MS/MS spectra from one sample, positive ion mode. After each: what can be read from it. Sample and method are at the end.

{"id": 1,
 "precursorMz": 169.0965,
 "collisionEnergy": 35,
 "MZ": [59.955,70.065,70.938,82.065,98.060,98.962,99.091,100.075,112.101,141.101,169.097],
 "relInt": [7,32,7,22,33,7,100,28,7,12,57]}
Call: Ion formula C8H13N2O2+; adduct and structure open. This scan alone may not settle the call. Confidence 0.98. It comes off at 194 s.
Fragment ions: 70.065: C4H8N+ (C4H5NO2 lost); 82.065: C5H8N+ (C3H5NO2 lost); 98.060: C5H8NO+ (C3H5NO lost); 99.091: C5H11N2+ (C3H2O2 lost); 100.075: C5H10NO+ (C3H3NO lost); 141.101: C7H13N2O+ (CO lost); 169.097: precursor

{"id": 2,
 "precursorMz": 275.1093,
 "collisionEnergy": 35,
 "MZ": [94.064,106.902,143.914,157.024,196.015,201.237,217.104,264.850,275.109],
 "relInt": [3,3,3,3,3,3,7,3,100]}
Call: Tentative composition C10H20NaO7+. This scan alone may not settle the call. It comes off at 199 s.

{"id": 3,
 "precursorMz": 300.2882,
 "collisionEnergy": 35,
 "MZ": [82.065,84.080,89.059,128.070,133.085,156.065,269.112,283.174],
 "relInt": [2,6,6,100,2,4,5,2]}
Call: Ion formula C18H38NO2+; adduct and structure open. The spectrum may be mixed. It comes off at 186 s.

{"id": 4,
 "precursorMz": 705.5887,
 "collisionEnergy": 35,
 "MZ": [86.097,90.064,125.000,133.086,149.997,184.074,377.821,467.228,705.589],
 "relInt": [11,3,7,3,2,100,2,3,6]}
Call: Ion formula C39H82N2O6P+; adduct and structure open. Class: Sphingolipids. Confidence 1.00. It comes off at 180 s.
Fragment ions: 86.097: C5H12N+; 125.000: C2H6O4P+; 184.074: C12H10NO+; 705.589: precursor

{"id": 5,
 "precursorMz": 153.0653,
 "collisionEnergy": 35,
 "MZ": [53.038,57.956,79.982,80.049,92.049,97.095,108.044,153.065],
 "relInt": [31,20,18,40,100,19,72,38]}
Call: [M+H]+ of C7H8N2O2, probably N1-Methyl-4-pyridone-3-carboxamide, Cn1ccc(=O)c(C(N)=O)c1. Class: Pyridines and derivatives. Confidence 0.73. It comes off at 197 s.
Fragment ions: 53.038: C4H5+; 80.049: C5H6N+ (C2H3NO2 lost); 92.049: C6H6N+ (CH3NO2 lost); 108.044: C6H6NO+ (CH3NO lost); 153.065: precursor
Possible structures for C7H8N2O2 [M+H]+ (probability): N1-Methyl-4-pyridone-3-carboxamide, Cn1ccc(=O)c(C(N)=O)c1 (73%); N1-Methyl-2-pyridone-5-carboxamide, Cn1cc(C(N)=O)ccc1=O (19%); other (8%)

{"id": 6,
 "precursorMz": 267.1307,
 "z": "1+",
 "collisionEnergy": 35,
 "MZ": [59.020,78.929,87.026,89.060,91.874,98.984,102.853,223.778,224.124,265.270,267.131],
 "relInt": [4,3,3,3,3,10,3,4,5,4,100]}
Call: Tentative composition C11H20N2NaO4+. This scan alone may not settle the call. It comes off at 182 s.

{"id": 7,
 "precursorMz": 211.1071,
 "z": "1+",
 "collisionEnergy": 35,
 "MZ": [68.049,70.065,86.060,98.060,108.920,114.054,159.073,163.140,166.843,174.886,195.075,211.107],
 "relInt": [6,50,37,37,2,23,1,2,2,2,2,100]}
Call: [M+H]+ of C10H14N2O3; a weak lead is Cyclic-Pro-hyp, O=C1C2CC(O)CN2C(=O)C2CCCN12 or something close to it. Class: Carboxylic acids and derivatives. Confidence 0.60. It comes off at 188 s.
Fragment ions: 68.049: C4H6N+; 70.065: C4H8N+; 86.060: C4H8NO+; 98.060: C5H8NO+; 114.054: C5H8NO2+ (C5H7NO lost); 211.107: precursor
Possible structures for C10H14N2O3 [M+H]+ (probability): Cyclic-Pro-hyp, O=C1C2CC(O)CN2C(=O)C2CCCN12 (60%); other (40%)

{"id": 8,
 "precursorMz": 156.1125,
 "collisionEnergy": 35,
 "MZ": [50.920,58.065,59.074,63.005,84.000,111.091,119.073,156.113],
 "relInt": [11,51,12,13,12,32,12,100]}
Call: Tentative composition C7H14N3O+. Confidence 0.71. It comes off at 184 s.
Fragment ions: 58.065: C3H8N+ (C4H6N2O lost); 111.091: C6H11N2+ (CH3NO lost); 156.113: precursor

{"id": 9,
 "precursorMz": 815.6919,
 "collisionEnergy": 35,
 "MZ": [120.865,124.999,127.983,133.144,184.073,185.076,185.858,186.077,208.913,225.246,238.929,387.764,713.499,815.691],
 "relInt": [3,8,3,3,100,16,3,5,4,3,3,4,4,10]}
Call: Probably SM 42:2;O2, C47H93N2O6P, as [M+H]+. The selected precursor is its M+2 isotope peak. Confidence 0.72. It comes off at 178 s.

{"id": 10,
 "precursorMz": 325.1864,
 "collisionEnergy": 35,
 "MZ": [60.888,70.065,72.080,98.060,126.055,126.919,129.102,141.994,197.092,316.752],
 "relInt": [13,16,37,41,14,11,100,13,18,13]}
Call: Ion C15H25N4O4+, likely [M+H]+ of C15H24N4O4; structure open. Confidence 0.90. It comes off at 189 s.
Fragment ions: 70.065: C4H8N+; 72.080: C4H10N+; 98.060: C5H8NO+; 126.055: C6H8NO2+; 129.102: C6H13N2O+; 197.092: C9H13N2O3+
Possible structures for C15H24N4O4 [M+H]+ (probability): CC(NC(=O)C1CCCN1C=O)C(=O)NCC(=O)N1CCCC1 (in silico) (16%); other (84%)

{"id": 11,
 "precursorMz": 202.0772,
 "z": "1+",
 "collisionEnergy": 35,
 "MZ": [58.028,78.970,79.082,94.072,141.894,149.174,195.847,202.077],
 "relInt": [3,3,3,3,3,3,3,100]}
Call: Reads as inorganic or metal-containing ion. This scan alone may not settle the call. Confidence 0.78. It comes off at 195 s.

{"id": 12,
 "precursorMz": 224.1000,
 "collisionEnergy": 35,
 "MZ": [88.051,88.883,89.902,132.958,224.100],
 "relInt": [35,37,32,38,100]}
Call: Tentative composition C8H15N3NaO3+. This ion alone may not settle the call. It comes off at 197 s.

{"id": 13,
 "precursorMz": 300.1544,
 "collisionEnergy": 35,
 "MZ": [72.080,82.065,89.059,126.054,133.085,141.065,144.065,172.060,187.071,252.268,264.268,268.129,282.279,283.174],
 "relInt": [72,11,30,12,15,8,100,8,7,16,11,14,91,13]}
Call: Ion C13H22N3O5+, likely [M+H]+ of C13H21N3O5; structure open. Confidence 0.74. The spectrum may be mixed. It comes off at 179 s.
Fragment ions: 72.080: C4H10N+; 82.065: C5H8N+; 89.059: C4H9O2+; 126.054: C6H8NO2+; 133.085: C6H13O3+; 141.065: C6H9N2O2+; 144.065: C6H10NO3+; 172.060: C7H10NO4+; 187.071: C7H11N2O4+; 268.129: C12H18N3O4+ (CH4O lost)

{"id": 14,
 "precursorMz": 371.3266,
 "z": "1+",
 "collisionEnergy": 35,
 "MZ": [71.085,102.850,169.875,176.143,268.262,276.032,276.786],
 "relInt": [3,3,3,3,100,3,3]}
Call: Tentative composition C21H43N2O3+. Confidence 0.71. It comes off at 187 s.
Fragment ions: 268.262: C17H34NO+

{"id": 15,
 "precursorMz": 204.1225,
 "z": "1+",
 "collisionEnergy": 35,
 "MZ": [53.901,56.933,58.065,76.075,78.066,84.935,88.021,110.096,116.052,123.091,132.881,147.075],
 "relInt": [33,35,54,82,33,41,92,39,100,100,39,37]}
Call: Tentative composition C9H18NO4+. Much of the strong signal is not assigned to this ion. It comes off at 176 s.

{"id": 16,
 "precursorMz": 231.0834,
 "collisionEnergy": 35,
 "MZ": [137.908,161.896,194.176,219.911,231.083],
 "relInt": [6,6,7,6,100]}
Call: Tentative composition C8H16NaO6+. This ion alone may not settle the call. It comes off at 202 s.

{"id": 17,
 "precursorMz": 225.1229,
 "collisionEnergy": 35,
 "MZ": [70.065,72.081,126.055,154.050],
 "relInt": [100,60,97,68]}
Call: Ion C11H17N2O3+, likely [M+H]+ of C11H16N2O3; structure open. Confidence 0.87. It comes off at 175 s.
Fragment ions: 70.065: C4H8N+; 72.081: C4H10N+; 126.055: C6H8NO2+ (C5H9NO lost); 154.050: C7H8NO3+ (C4H9N lost)

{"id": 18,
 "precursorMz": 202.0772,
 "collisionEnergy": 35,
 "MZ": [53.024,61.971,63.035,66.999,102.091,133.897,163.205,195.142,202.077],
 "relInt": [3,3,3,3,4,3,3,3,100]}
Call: Reads as inorganic or metal-containing ion. This scan alone may not settle the call. Confidence 0.78. It comes off at 200 s.

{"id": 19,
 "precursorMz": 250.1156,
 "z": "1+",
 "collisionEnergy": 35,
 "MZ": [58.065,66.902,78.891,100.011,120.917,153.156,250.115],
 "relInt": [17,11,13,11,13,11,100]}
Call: Ion formula C10H17N3NaO3+; adduct and structure open. This ion alone may not settle the call. It comes off at 199 s.

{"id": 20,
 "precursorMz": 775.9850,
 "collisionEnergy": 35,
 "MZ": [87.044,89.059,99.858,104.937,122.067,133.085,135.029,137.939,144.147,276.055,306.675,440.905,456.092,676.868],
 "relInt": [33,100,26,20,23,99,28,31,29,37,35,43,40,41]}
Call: No confident match or formula. The spectrum may be mixed. It comes off at 184 s.

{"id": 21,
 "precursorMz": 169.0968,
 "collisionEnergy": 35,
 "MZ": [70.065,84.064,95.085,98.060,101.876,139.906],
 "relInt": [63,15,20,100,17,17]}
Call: Ion C8H13N2O2+, likely [M+H]+ of C8H12N2O2; structure open. Confidence 0.76. It comes off at 201 s.
Fragment ions: 70.065: C4H8N+ (C4H5NO2 lost); 95.085: C7H11+ (CH2N2O2 lost); 98.060: C5H8NO+ (C3H5NO lost)

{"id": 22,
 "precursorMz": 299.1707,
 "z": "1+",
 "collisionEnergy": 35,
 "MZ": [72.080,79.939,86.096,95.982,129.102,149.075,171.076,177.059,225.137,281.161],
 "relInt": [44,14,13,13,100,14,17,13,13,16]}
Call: Ion C13H23N4O4+, likely [M+H]+ of C13H22N4O4; structure open. Class: Carboxylic acids and derivatives. Confidence 0.86. It comes off at 191 s.
Fragment ions: 72.080: C4H10N+; 86.096: C5H12N+; 129.102: C6H13N2O+; 171.076: C7H11N2O3+; 281.161: C13H21N4O3+ (H2O lost)

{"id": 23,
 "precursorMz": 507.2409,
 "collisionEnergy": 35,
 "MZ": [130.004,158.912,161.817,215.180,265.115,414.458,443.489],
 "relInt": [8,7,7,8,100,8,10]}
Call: Tentative composition C22H36N4NaO8+. This scan alone may not settle the call. Confidence 0.71. It comes off at 189 s.
Fragment ions: 265.115: C11H18N2NaO4+

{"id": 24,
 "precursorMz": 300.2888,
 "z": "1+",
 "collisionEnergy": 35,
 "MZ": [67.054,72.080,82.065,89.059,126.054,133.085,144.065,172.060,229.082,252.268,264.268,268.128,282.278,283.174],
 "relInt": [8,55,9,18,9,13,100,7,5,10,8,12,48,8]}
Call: Tentative composition C18H38NO2+. Much of the strong signal is not assigned to this ion. The spectrum may be mixed. It comes off at 180 s.

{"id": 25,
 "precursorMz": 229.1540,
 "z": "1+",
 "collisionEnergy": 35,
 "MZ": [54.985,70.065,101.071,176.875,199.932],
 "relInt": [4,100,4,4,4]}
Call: Tentative composition C11H21N2O3+. Confidence 0.66. It comes off at 199 s.
Fragment ions: 70.065: C4H8N+
Possible structures for C11H20N2O3 [M+H]+ (probability): Pro-ile, CCC(C)C(NC(=O)C1CCCN1)C(=O)O (25%); other (75%)

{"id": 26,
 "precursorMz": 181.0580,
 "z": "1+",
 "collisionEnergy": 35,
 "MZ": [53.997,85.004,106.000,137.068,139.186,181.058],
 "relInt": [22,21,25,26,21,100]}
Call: Tentative composition C6H10N2NaO3+. Confidence 0.52. It comes off at 189 s.
Fragment ions: 53.997: C2NO+; 137.068: C5H10N2NaO+ (CO2 lost); 181.058: precursor
Possible structures for C6H10N2O3 [M+Na]+ (probability): oxiracetam, NC(=O)CN1CC(O)CC1=O (10%); other (90%)

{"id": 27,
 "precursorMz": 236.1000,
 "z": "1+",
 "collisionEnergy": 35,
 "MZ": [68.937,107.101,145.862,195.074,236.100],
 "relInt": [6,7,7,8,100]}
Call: Ion formula C9H15N3NaO3+; adduct and structure open. This ion alone may not settle the call. It comes off at 201 s.

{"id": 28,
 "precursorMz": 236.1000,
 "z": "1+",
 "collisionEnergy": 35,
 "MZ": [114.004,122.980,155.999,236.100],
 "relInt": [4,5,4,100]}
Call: Ion formula C9H15N3NaO3+; adduct and structure open. This ion alone may not settle the call. It comes off at 195 s.

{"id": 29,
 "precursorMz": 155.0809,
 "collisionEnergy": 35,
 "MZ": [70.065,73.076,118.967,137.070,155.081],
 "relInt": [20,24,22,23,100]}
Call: Ion C7H11N2O2+, likely [M+H]+ of C7H10N2O2; structure open. Confidence 0.83. It comes off at 185 s.
Fragment ions: 70.065: C4H8N+ (C3H3NO2 lost); 73.076: C3H9N2+ (C4H2O2 lost); 137.070: C7H9N2O+ (H2O lost); 155.081: precursor

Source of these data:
Organism or sample type: Homo sapiens
Acquired on: Obitrap ID-X Tribrid
Sample metadata: decomposition stage: Fresh; clinical group: deceased body donor; method: HILIC, positive ESI, metabolomics; time: 2-10 days (fresh, pre-placement); material: tibial bone
Dataset: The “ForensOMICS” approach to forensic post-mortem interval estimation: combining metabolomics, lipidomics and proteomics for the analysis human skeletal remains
